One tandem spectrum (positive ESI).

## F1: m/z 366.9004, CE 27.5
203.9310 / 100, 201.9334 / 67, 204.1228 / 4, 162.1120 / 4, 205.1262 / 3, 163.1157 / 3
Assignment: Reads as inorganic or metal-containing ion. Confidence 0.80. Eluted at 2.0 min.

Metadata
MS platform: Thermo Q Exactive Orbitrap
Method: positive mode
Run type: pooled QC
This injection: chromatography: Reversed phase; Imtakt Cadenza CD-C18 (150 x 2.1mm, 3um); genotype: WT; treatment: Control Diet
Data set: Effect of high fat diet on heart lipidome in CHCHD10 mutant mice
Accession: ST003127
